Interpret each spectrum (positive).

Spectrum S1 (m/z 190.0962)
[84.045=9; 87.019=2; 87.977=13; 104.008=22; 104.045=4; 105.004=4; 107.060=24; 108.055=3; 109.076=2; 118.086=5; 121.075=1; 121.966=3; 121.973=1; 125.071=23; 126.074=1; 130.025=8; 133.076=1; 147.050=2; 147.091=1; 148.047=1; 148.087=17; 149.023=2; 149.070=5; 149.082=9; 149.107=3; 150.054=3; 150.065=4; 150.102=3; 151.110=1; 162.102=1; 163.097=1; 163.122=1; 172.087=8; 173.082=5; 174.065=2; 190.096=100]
Formula: undetermined. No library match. Retention 345 s.

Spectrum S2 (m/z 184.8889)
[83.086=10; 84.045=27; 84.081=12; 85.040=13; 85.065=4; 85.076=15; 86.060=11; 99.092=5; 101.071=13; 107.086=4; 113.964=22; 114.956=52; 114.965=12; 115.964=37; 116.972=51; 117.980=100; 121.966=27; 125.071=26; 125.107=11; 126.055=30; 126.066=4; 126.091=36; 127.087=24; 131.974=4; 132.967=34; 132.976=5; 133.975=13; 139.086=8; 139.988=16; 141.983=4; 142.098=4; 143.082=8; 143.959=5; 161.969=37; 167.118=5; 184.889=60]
Formula: undetermined. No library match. Retention 347 s.

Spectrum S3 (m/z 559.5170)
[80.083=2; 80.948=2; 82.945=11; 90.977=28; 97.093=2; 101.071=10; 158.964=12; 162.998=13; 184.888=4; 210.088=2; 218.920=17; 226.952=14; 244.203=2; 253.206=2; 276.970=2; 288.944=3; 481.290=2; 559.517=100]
Likely inorganic or metal-containing ion. Retention 347 s.

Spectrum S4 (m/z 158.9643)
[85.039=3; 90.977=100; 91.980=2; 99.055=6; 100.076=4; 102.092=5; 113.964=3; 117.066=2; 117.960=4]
Likely inorganic or metal-containing ion. Retention 346 s.

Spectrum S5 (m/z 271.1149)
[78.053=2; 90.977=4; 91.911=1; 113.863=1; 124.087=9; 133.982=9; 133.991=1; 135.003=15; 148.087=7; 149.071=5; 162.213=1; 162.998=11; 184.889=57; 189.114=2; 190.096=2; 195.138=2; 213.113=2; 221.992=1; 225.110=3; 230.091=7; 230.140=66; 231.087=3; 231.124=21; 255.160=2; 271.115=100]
Formula: undetermined. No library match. Retention 345 s.

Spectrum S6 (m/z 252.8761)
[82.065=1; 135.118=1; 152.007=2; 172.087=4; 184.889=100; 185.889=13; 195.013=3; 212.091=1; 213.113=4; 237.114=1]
Likely inorganic or metal-containing ion. Retention 347 s.

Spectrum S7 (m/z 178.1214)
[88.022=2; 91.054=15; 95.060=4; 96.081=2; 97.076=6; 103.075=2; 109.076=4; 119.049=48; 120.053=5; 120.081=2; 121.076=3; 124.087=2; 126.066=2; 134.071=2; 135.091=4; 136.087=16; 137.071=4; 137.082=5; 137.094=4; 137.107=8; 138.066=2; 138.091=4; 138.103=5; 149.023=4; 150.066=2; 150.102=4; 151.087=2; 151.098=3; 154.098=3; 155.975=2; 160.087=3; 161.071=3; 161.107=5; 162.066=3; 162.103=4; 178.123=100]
Formula: undetermined. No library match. Retention 346 s.

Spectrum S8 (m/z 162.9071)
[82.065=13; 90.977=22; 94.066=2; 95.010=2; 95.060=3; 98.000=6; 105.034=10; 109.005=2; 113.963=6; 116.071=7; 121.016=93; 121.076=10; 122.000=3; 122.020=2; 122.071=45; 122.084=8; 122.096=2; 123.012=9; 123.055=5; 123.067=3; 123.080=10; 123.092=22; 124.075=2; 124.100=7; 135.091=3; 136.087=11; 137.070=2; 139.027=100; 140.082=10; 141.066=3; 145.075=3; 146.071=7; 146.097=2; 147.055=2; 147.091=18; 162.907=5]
Formula: undetermined. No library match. Retention 345 s.

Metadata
Instrument: Q Exactive
This injection: run type: blank
Title: ONR RatStudy
Repository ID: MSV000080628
